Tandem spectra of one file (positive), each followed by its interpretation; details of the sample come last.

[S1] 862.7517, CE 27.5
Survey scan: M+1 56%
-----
617.514,20%
591.500,43% C37H67O5+
589.483,34%
575.505,51% C37H67O4+
565.484,18% C35H65O5+
563.467,39%
549.489,69% C35H65O4+
547.474,38% C35H63O4+
279.233,16% C18H31O2+
261.222,29% C18H29O+
237.222,19% C16H29O+
149.133,28%
137.133,24% C10H17+
135.117,57%
123.117,43%
121.102,62%
111.117,29% C8H15+
109.102,61% C8H13+
107.086,22% C8H11+
97.102,51% C7H13+
95.086,100% C7H11+
93.071,23% C7H9+
85.102,21% C6H13+
83.086,60% C6H11+
81.071,87% C6H9+
71.086,32% C5H11+
69.071,47% C5H9+
67.055,45% C5H7+
-----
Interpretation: Ion formula probably C53H100NO7+. RT = 939 s

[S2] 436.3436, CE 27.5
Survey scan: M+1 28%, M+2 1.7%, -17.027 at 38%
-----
379.418,4%
232.908,31%
209.082,28% C11H13O4+
195.124,6%
191.071,17% C11H11O3+
167.034,28% C8H7O4+
164.921,16%
149.024,100% C8H5O3+
129.929,4%
123.117,4%
111.029,3%
96.965,11%
96.962,6%
96.922,11%
89.060,10%
87.901,3%
87.045,4%
85.102,5% C6H13+
80.948,4%
71.086,31% C5H11+
57.071,21% C4H9+
55.011,3%
50.031,3%
-----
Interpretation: Tentatively Diisononyl phthalate, CC(C)CCCCCCOC(=O)c1ccccc1C(=O)OCCCCCCC(C)C or a related isomer (C26H42O4, [M+NH4]+). Confidence 0.67. RT = 939 s.
Ranked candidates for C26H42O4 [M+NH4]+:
  27% Diisononyl phthalate, CC(C)CCCCCCOC(=O)c1ccccc1C(=O)OCCCCCCC(C)C
  3% 3-O-pentadecyl 1-O-propyl benzene-1,3-dicarboxylate, CCCCCCCCCCCCCCCOC(=O)c1cccc(C(=O)OCCC)c1
  3% Dinonyl phthalate, CCCCCCCCCOC(=O)c1ccccc1C(=O)OCCCCCCCCC
  3% Octyl decyl phthalate, CCCCCCCCCCOC(=O)c1ccccc1C(=O)OCCCCCCCC
  64% not listed

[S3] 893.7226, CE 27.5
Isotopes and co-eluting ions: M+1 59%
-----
893.721,100% C55H98NaO7+ (precursor)
639.497,6%
637.481,9%
615.498,2% C37H68NaO5+
613.481,14%
611.466,14% C37H64NaO5+
597.487,3% C37H66NaO4+
578.524,3%
575.505,4%
321.241,3% C18H34NaO3+
319.225,14% C18H32NaO3+
317.210,2% C18H30NaO3+
293.210,8% C16H30NaO3+
265.254,2% C18H33O+
135.117,2%
123.117,3%
121.102,3%
111.118,2% C8H15+
109.102,5% C8H13+
97.102,4% C7H13+
96.964,2%
95.086,6% C7H11+
85.102,2% C6H13+
83.086,4% C6H11+
81.071,6% C6H9+
71.086,3% C5H11+
69.071,4% C5H9+
67.055,5% C5H7+
-----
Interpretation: Composition C55H98NaO7+; not identified further. Class: Glycerolipids. Confidence 0.94. RT = 940 s

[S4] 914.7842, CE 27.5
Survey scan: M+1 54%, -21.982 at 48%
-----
617.515,44%
615.499,33% C39H67O5+
601.521,92% C39H69O4+
599.505,25% C39H67O4+
597.488,18%
575.504,22%
279.233,22% C18H31O2+
263.237,19%
261.222,39% C18H29O+
163.148,21% C12H19+
161.133,19% C12H17+
149.133,25%
147.117,17% C11H15+
135.117,50%
133.101,19% C10H13+
123.117,35%
121.102,70%
111.117,24% C8H15+
109.102,51% C8H13+
107.086,31% C8H11+
97.102,34% C7H13+
96.963,20%
95.086,98% C7H11+
93.071,30% C7H9+
83.086,42% C6H11+
81.071,100% C6H9+
69.071,42% C5H9+
67.055,39% C5H7+
-----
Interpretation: C57H104NO7+; most likely C57H100O7 as [M+NH4]+. No structure assigned. Class: Glycerolipids. Confidence 0.94. RT = 941 s

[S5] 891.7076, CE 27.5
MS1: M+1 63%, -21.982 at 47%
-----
891.706,100% C55H96NaO7+ (precursor)
637.481,6%
635.466,11% C39H64NaO5+
613.483,3% C37H66NaO5+
611.466,18% C37H64NaO5+
609.451,12% C37H62NaO5+
602.526,4%
578.522,4%
576.508,7%
575.506,4%
574.494,4%
319.225,9% C18H32NaO3+
317.209,22% C18H30NaO3+
293.209,9% C16H30NaO3+
291.194,7% C16H28NaO3+
149.133,4%
135.117,5%
123.117,5%
121.102,8%
109.102,9% C8H13+
107.086,3% C8H11+
97.102,4% C7H13+
95.086,13% C7H11+
83.086,7% C6H11+
81.071,12% C6H9+
71.086,4% C5H11+
69.071,7% C5H9+
67.055,7% C5H7+
-----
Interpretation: Ion formula probably C55H96NaO7+. RT = 941 s

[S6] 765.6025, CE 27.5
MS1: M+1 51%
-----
765.602,100% C47H82NaO6+ (precursor)
595.471,12% C37H64NaO4+
573.489,10%
567.440,3% C35H60NaO4+
537.394,3% C33H54NaO4+
509.361,12% C31H50NaO4+
487.378,19% C29H52NaO4+
465.395,13%
463.380,3%
321.050,3%
260.993,6%
135.117,11%
123.117,3%
121.102,4%
109.102,5% C8H13+
107.086,4% C8H11+
97.102,3% C7H13+
95.086,9% C7H11+
93.071,5% C7H9+
85.102,3% C6H13+
85.067,4%
83.086,5% C6H11+
81.071,10% C6H9+
71.086,4% C5H11+
69.071,4% C5H9+
67.055,7% C5H7+
65.969,3%
57.071,4% C4H9+
-----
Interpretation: Ion formula probably C47H82NaO6+. Confidence 0.58. RT = 942 s

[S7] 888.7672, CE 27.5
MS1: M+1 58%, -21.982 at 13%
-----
617.515,18%
615.500,23% C39H67O5+
601.520,41% C39H69O4+
591.500,43% C37H67O5+
589.483,33%
575.505,83% C37H67O4+
573.490,18% C37H65O4+
279.233,23% C18H31O2+
271.227,16% C16H31O3+
261.222,33% C18H29O+
161.133,19% C12H17+
149.133,31%
147.117,17% C11H15+
135.117,53%
133.102,17% C10H13+
123.117,37%
121.102,59%
111.117,23% C8H15+
109.102,57% C8H13+
107.086,20% C8H11+
97.102,41% C7H13+
95.086,100% C7H11+
93.071,20% C7H9+
83.086,47% C6H11+
81.071,83% C6H9+
71.086,22% C5H11+
69.071,41% C5H9+
67.055,48% C5H7+
-----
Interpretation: Ion formula probably C55H102NO7+. RT = 942 s

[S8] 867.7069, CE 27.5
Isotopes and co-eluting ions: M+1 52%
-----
867.706,100% C53H96NaO7+ (precursor)
641.513,1% C39H70NaO5+
639.497,6% C39H68NaO5+
613.482,14% C37H66NaO5+
611.465,8%
587.466,4% C35H64NaO5+
585.450,16%
575.503,2% C35H68NaO4+
571.474,1%
549.490,2%
321.241,8% C18H34NaO3+
319.225,8% C18H32NaO3+
293.209,18% C16H30NaO3+
291.194,2% C16H28NaO3+
137.133,1% C10H17+
135.117,2%
123.117,2%
121.102,2%
109.102,3% C8H13+
97.102,3% C7H13+
96.963,1%
95.086,5% C7H11+
83.086,2% C6H11+
81.071,5% C6H9+
71.086,2% C5H11+
69.071,3% C5H9+
67.055,2% C5H7+
65.962,3%
-----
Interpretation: Ion formula probably C53H96NaO7+. RT = 943 s

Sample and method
Organism or sample type: Homo sapiens
MS platform: Thermo Q Exactive Orbitrap
Preparation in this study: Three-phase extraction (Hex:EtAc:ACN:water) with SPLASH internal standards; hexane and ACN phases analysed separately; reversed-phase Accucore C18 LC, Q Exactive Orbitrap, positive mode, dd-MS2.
Sample metadata: material: adipose tissue; clinical group: healthy; extract: hexane phase (neutral lipids); chromatography: Reversed phase; Thermo Accucore C18 (150 x 2.1mm,2.6um); extraction phase: HEX
Project: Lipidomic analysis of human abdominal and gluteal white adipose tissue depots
